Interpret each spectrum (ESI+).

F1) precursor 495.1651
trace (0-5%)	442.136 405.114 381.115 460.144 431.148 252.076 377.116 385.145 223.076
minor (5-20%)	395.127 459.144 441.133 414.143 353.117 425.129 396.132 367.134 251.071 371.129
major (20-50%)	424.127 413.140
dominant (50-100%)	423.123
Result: Best ion formula, uncertain: C27H27O9+. (p = 0.52). It comes off at 3.9 min.
Fragment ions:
- 459.144 C27H23O7+
- 441.133 C27H21O6+
- 423.123 C27H19O5+
- 413.140 C26H21O5+
- 405.114 C27H17O4+
- 395.127 C26H19O4+
- 371.129 C24H19O4+
- 367.134 C25H19O3+
- 353.117 C24H17O3+
- 251.071 C16H11O3+

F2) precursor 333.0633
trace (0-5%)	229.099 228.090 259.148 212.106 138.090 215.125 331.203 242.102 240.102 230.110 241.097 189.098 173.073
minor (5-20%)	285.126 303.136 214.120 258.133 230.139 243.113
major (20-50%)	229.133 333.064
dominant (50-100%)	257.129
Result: Ion formula C12H14N4NaO4S+; adduct and structure open. Another ion of the same compound would help confirm this. Much of the strong signal is not assigned to this ion. It comes off at 3.9 min.

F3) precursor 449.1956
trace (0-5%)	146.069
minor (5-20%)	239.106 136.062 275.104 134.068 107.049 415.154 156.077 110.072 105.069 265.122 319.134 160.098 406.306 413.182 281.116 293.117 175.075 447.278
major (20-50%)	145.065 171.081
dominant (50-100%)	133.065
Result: Likely formula C27H28O6 ([M+H]+, ion C27H29O6+). (p = 0.85). It comes off at 4.4 min.
Fragment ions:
- 415.154 C26H23O5+
- 319.134 C21H19O3+
- 293.117 C19H17O3+
- 281.116 C18H17O3+
- 265.122 C18H17O2+
- 239.106 C16H15O2+
- 175.075 C11H11O2+
- 171.081 C12H11O+
- 145.065 C10H9O+
- 133.065 C9H9O+
- 107.049 C7H7O+
- 105.069 C8H9+

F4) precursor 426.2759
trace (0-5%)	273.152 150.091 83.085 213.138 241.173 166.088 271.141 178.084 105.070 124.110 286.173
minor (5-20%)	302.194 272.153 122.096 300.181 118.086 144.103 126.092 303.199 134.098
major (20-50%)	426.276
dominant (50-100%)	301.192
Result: Best ion formula, uncertain: C25H36N3O3+. (p = 0.69). It comes off at 4.5 min.
Fragment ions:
- 426.276 precursor
- 301.192 C18H25N2O2+
- 134.098 C9H12N+
- 126.092 C7H12NO+
- 122.096 C8H12N+
- 118.086 C5H12NO2+

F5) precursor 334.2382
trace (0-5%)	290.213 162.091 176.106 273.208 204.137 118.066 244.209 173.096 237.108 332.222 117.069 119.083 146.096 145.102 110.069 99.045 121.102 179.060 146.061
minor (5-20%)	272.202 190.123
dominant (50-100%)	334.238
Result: Best ion formula, uncertain: C20H32NO3+. (p = 0.81). It comes off at 4.3 min.
Fragment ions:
- 334.238 precursor
- 290.213 C18H28NO2+
- 272.202 C18H26NO+
- 204.137 C13H18NO+
- 190.123 C12H16NO+
- 176.106 C11H14NO+
- 173.096 C12H13O+
- 162.091 C10H12NO+
- 146.096 C10H12N+
- 146.061 C9H8NO+
- 145.102 C11H13+
- 121.102 C9H13+
- 118.066 C8H8N+
- 117.069 C9H9+
- 99.045 C5H7O2+

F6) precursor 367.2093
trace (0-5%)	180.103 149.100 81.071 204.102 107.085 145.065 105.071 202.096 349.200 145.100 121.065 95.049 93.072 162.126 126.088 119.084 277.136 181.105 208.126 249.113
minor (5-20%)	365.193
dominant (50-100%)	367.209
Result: Best ion formula, uncertain: C18H32NaO6+. A better scan would help confirm this. It comes off at 4.3 min.

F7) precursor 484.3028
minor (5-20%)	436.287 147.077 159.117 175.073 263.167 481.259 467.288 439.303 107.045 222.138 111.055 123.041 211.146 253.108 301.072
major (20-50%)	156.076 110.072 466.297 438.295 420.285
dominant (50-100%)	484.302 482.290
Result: Best ion formula, uncertain: C24H42N3O7+. Another ion of the same compound would help confirm this. (p = 0.56). It comes off at 3.9 min.
Fragment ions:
- 484.302 precursor
- 438.295 C23H40N3O5+
- 420.285 C23H38N3O4+
- 253.108 C13H17O5+
- 211.146 C16H19+
- 175.073 C6H11N2O4+
- 159.117 C12H15+
- 156.076 C6H10N3O2+
- 147.077 C5H11N2O3+
- 123.041 C2H7N2O4+
- 111.055 C5H7N2O+
- 110.072 C5H8N3+
- 107.045 C2H7N2O3+

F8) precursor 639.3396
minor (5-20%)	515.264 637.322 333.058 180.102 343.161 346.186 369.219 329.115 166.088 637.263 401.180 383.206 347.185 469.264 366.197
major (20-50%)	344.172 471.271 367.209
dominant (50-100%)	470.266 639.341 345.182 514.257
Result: Best ion formula, uncertain: C34H47N4O8+. (p = 0.66). It comes off at 4.0 min.
Fragment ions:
- 639.341 precursor
- 515.264 C29H39O8+
- 469.264 C22H37N4O7+
- 401.180 C20H25N4O5+
- 343.161 C14H23N4O6+
- 333.058 C16H13O8+
- 180.102 C10H14NO2+

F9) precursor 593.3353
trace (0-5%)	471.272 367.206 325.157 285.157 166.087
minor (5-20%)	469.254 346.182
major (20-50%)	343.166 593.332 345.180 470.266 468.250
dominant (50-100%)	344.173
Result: Likely formula C33H44N4O6 ([M+H]+, ion C33H45N4O6+). (p = 0.87). It comes off at 4.2 min.
Possible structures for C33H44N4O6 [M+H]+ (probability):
- CCC1=C(C)C(=O)NC1CC1=NC(=Cc2[nH]c(CC3NC(=O)C(CC)C3C)c(C)c2CCC(=O)O)C(CCC(=O)O)=C1C (in silico): 12%
- CCC=C(C)C(Cc1[nH]c(C=C2N=C(CC3NC(=O)C(C)=C3CC)C(C)=C2CCC(=O)O)c(CCC(=O)O)c1C)NC=O: 4%
- not listed: 84%
Fragment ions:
- 593.332 precursor
- 469.254 C28H37O6+
- 345.180 C19H25N2O4+
- 344.173 C22H22N3O+

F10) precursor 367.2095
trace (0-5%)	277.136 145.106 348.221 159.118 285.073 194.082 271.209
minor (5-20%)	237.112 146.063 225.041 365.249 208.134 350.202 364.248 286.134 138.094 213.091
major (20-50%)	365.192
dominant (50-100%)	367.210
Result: Best ion formula, uncertain: C18H32NaO6+. A better scan would help confirm this. It comes off at 3.9 min.

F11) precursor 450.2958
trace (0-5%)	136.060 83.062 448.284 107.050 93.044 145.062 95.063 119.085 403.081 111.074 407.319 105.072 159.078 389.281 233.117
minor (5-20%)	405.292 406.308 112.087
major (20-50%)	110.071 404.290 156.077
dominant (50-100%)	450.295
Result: Likely formula C24H39N3O5 ([M+H]+, ion C24H40N3O5+). (p = 0.76). It comes off at 4.2 min.
Fragment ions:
- 450.295 precursor
- 406.308 C23H40N3O3+
- 404.290 C23H38N3O3+
- 389.281 C23H37N2O3+
- 233.117 C14H17O3+
- 156.077 C6H10N3O2+
- 136.060 C4H10NO4+
- 119.085 C9H11+
- 112.087 C5H10N3+
- 110.071 C5H8N3+
- 107.050 C7H7O+
- 93.044 C5H5N2+

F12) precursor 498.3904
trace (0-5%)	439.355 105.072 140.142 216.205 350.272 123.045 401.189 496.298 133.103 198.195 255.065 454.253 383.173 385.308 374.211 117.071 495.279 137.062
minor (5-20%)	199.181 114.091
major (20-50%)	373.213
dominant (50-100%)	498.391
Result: Fragments with one fitting formula: 140.142 C9H18N+, 117.071 C9H9+. It comes off at 4.2 min.

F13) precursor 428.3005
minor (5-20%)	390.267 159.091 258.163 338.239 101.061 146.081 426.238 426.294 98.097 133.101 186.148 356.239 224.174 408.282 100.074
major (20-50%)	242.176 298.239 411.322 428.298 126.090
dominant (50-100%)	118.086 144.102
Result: Best ion formula, uncertain: C23H42NO6+. (p = 0.77). It comes off at 4.3 min.
Fragment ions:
- 298.239 C17H32NO3+
- 242.176 C13H24NO3+
- 186.148 C10H20NO2+
- 146.081 C6H12NO3+
- 144.102 C7H14NO2+
- 133.101 C10H13+
- 126.090 C7H12NO+
- 118.086 C5H12NO2+
- 101.061 C5H9O2+
- 100.074 C5H10NO+
- 98.097 C6H12N+

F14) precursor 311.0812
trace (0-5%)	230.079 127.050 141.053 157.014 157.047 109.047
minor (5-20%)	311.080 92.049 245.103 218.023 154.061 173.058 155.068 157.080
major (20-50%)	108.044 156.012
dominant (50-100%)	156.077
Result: Likely Sulfadimethoxine, COc1cc(NS(=O)(=O)c2ccc(N)cc2)nc(OC)n1 (C12H14N4O4S, [M+H]+). (p = 0.79). It comes off at 3.9 min.
Possible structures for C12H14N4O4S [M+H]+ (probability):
- Sulfadimethoxine, COc1cc(NS(=O)(=O)c2ccc(N)cc2)nc(OC)n1: 79%
- sulphamoprine, COc1cc(OC)nc(NS(=O)(=O)c2ccc(N)cc2)n1: 9%
- Sulfadoxine, COc1ncnc(NS(=O)(=O)c2ccc(N)cc2)c1OC: 5%
- not listed: 7%
Fragment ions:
- 311.080 precursor
- 245.103 C12H13N4O2+
- 218.023 C6H8N3O4S+ (*S(=O)(=O)Nc1cc(OC)nc(OC)n1)
- 156.077 C6H10N3O2+ (*Nc1cc(OC)nc(OC)n1)
- 156.012 C6H6NO2S+ (*S(=O)(=O)c1ccc(N)cc1)
- 154.061 C6H8N3O2+ (*Nc1cc(OC)nc(OC)n1)
- 108.044 C6H6NO+
- 92.049 C6H6N+ (*c1ccc(N)cc1)

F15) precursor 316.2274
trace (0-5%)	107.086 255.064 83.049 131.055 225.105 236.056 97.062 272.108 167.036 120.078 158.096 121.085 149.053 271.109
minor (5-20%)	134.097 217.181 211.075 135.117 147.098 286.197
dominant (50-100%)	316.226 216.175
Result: Best ion formula, uncertain: C20H30NO2+. (p = 0.75). It comes off at 4.1 min.
Fragment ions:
- 316.226 precursor
- 216.175 C15H22N+
- 158.096 C11H12N+
- 135.117 C10H15+
- 134.097 C9H12N+
- 107.086 C8H11+
- 83.049 C5H7O+

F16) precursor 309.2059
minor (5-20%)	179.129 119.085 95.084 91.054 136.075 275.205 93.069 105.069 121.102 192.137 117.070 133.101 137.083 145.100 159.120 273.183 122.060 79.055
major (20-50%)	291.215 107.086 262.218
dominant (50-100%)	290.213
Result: Best ion formula, uncertain: C18H29O4+. Another ion of the same compound would help confirm this. It comes off at 4.3 min.

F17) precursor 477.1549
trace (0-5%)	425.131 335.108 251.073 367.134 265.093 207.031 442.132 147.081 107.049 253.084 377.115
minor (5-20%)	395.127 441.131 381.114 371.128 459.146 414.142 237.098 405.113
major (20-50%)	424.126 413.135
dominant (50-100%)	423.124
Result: Likely formula C27H24O8 ([M+H]+, ion C27H25O8+). (p = 0.86). It comes off at 3.9 min.
Fragment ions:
- 459.146 C27H23O7+
- 441.131 C27H21O6+
- 423.124 C27H19O5+
- 413.135 C26H21O5+
- 405.113 C27H17O4+
- 395.127 C26H19O4+
- 381.114 C25H17O4+
- 371.128 C24H19O4+
- 367.134 C25H19O3+
- 335.108 C24H15O2+

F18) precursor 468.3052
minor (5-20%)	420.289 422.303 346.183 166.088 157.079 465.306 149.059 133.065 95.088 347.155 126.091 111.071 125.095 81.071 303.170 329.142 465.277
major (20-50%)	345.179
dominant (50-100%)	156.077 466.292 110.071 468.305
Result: Formula candidates: C24H42N3O6+ (61% of fragment height). Fragments with one fitting formula: 81.071 C6H9+. It comes off at 4.0 min.

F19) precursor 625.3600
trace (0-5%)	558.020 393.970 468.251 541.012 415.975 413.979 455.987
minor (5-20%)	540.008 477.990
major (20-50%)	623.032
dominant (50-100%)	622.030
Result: Ion formula C34H49N4O7+; adduct and structure open. A better scan would help confirm this. Much of the strong signal is not assigned to this ion. It comes off at 4.2 min.

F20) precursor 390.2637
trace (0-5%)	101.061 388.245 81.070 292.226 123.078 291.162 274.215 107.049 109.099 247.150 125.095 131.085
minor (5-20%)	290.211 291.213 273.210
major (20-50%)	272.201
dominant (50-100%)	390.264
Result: Likely formula C23H35NO4 ([M+H]+, ion C23H36NO4+). (p = 0.78). It comes off at 4.5 min.
Fragment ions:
- 390.264 precursor
- 292.226 C18H30NO2+
- 290.211 C18H28NO2+
- 272.201 C18H26NO+
- 131.085 C10H11+
- 125.095 C8H13O+
- 107.049 C7H7O+
- 101.061 C5H9O2+
- 81.070 C6H9+

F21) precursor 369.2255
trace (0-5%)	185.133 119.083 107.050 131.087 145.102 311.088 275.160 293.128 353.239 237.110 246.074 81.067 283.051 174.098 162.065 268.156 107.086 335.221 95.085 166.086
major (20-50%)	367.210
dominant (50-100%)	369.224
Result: Best ion formula, uncertain: C18H34NaO6+. A better scan would help confirm this. It comes off at 3.9 min.

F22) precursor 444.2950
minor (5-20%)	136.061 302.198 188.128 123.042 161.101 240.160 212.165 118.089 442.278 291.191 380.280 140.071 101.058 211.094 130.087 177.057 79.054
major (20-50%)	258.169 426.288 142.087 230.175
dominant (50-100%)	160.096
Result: Ion formula C23H42NO7+; adduct and structure open. A better scan would help confirm this. (p = 0.93). It comes off at 4.1 min.
Fragment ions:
- 426.288 C23H40NO6+
- 380.280 C22H38NO4+
- 302.198 C15H28NO5+
- 258.169 C13H24NO4+
- 240.160 C13H22NO3+
- 230.175 C12H24NO3+
- 212.165 C12H22NO2+
- 211.094 C11H15O4+
- 188.128 C9H18NO3+
- 160.096 C7H14NO3+
- 142.087 C7H12NO2+
- 140.071 C7H10NO2+
- 136.061 C4H10NO4+
- 130.087 C6H12NO2+
- 101.058 C5H9O2+
- 79.054 C6H7+

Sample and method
Sample origin: Ceratotherium simum simum
MS platform: maXis
Preparation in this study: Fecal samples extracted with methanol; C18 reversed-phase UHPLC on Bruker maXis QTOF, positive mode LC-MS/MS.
Sample metadata: material: feces; method: C18 UHPLC, Bruker maXis QTOF, positive mode; extract: methanol
Dataset: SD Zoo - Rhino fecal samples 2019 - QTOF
